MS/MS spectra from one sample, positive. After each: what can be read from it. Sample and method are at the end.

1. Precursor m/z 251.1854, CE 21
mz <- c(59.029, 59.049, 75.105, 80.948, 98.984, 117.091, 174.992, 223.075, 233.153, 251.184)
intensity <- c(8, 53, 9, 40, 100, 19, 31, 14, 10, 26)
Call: Ion formula probably C12H27O5+. This scan alone may not settle the call. The spectrum may be mixed. It comes off at 1.9 min.

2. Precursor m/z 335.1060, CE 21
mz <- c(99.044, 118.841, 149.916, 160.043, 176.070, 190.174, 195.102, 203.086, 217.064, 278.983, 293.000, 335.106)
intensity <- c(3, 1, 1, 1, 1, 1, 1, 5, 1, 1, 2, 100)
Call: Tentatively Penicillin G, CC1(C)SC2C(NC(=O)Cc3ccccc3)C(=O)N2C1C(=O)O or a related isomer (C16H18N2O4S, [M+H]+). It comes off at 1.7 min.
Structure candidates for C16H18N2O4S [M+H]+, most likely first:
70% Penicillin G, CC1(C)SC2C(NC(=O)Cc3ccccc3)C(=O)N2C1C(=O)O
7% benzylpenillic acid, CC1(C)SC2C(C(=O)O)N=C(Cc3ccccc3)N2C1C(=O)O
6% benzylpenicillenic acid, CC(C)(S)C(NC=C1N=C(Cc2ccccc2)OC1=O)C(=O)O
4% CC1(C)SC(C2N=C(Cc3ccccc3)OC2=O)NC1C(=O)O
13% none of these
Assigned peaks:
335.106 = C16H19N2O4S+ precursor
217.064 = C8H13N2O3S+
203.086 = C8H15N2O2S+
195.102 = C11H15O3+
176.070 = C10H10NO2+
160.043 = C6H10NO2S+
99.044 = C5H7O2+

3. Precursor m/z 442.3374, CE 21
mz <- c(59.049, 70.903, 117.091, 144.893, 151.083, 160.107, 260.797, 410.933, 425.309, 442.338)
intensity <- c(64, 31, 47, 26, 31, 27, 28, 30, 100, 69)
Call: Ion formula C21H48NO8+; adduct and structure open. This scan alone may not settle the call. It comes off at 2.0 min.

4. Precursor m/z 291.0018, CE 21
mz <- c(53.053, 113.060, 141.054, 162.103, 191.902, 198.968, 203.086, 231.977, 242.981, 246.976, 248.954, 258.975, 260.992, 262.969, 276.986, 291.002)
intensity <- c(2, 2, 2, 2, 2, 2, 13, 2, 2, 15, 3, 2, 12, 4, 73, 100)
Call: Likely inorganic or metal-containing ion. It comes off at 2.0 min.

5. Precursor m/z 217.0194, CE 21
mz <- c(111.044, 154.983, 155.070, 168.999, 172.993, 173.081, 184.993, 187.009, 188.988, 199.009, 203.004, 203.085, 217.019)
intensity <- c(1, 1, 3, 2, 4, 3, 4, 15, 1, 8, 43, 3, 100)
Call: Losses from the precursor: H2O to 199.009, CH2O to 187.009. Formula candidates: C7H10N2O2PS+ (74% of fragment height); C5H13O5S2+ (66% of fragment height). It comes off at 2.0 min.

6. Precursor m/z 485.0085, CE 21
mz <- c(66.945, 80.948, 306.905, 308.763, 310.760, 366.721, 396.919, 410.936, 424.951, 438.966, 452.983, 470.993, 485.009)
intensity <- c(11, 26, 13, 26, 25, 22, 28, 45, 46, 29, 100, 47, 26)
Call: Likely inorganic or metal-containing ion. It comes off at 1.9 min.

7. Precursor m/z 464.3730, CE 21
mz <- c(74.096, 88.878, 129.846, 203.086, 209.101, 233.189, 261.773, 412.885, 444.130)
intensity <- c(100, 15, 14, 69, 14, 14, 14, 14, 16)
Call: Ion formula probably C28H50NO4+. It comes off at 1.9 min.

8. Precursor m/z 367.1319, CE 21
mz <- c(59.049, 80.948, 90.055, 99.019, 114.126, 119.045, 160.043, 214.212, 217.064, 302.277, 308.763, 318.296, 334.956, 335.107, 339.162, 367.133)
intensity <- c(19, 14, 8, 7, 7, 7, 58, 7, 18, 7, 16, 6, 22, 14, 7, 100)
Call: Likely formula C17H22N2O5S ([M+H]+, ion C17H23N2O5S+). It comes off at 1.8 min.
Assigned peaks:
367.133 = C17H23N2O5S+ precursor
160.043 = C6H10NO2S+
119.045 = C3H7N2O3+
99.019 = C3H3N2O2+
90.055 = C3H8NO2+
59.049 = C3H7O+

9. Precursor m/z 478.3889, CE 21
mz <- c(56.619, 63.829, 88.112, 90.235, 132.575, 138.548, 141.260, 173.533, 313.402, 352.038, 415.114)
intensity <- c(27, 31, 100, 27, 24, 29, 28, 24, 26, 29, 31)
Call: Ion formula probably C29H52NO4+. Some main peaks are unassigned, so the spectrum may be mixed. It comes off at 1.8 min.

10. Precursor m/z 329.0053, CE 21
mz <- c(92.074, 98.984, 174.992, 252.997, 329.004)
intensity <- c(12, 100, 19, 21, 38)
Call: Tentatively Tris(1-chloro-2-propyl)phosphate, CC(CCl)OP(=O)(OC(C)CCl)OC(C)CCl or a related isomer (C9H18Cl3O4P, [M+H]+). What was isolated is the M+2 isotope of that ion. It comes off at 2.0 min.

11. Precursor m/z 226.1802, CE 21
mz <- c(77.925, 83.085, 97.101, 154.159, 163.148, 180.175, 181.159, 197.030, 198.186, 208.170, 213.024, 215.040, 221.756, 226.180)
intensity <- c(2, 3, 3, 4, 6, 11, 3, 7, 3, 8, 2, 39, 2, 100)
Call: Ion formula probably C13H24NO2+. This spectrum alone may not be enough to confirm it. It comes off at 1.8 min.

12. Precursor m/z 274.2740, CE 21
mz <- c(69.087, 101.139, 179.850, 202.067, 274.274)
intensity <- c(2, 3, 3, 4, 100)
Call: Ion formula probably C16H36NO2+. It comes off at 1.9 min.

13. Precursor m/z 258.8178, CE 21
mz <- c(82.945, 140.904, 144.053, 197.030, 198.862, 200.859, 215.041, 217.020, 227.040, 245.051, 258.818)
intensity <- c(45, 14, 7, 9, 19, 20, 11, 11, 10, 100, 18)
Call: Likely inorganic or metal-containing ion. This scan alone may not settle the call. It comes off at 1.7 min.

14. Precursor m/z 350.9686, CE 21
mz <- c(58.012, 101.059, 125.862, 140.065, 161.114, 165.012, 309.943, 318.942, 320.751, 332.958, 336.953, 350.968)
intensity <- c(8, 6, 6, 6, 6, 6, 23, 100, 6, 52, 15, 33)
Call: Likely inorganic or metal-containing ion. It comes off at 1.9 min.

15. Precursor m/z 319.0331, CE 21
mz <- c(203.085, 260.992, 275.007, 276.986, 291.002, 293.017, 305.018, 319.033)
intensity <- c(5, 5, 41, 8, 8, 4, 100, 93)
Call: Formula candidates: C8H15O11S+ (84% of fragment height); C16H16BrO2+ (81% of fragment height). Under C8H15O11S+: assigned ions: 305.018 C7H13O11S+, 293.017 C6H13O11S+, 291.002 C6H11O11S+, 276.986 C5H9O11S+, 275.007 C6H11O10S+, 260.992 C5H9O10S+. It comes off at 2.0 min.

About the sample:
Source: Homo sapiens; human cytomegalovirus
Acquired on: Thermo Orbitrap Exploris 240
Preparation in this study: Cells scraped in cold 50% methanol, two chloroform extractions, dried under nitrogen, resuspended in chloroform:methanol:isopropanol 1:1:1. Reversed-phase Kinetex C18 LC, Orbitrap Exploris 240, positive mode.
Run details: strain: primary human foreskin fibroblasts (HFF); treatment: HCMV infection with vehicle (water); material: cultured primary fibroblast cells; method: positive mode, reversed phase C18; time: 72 hours post infection
Data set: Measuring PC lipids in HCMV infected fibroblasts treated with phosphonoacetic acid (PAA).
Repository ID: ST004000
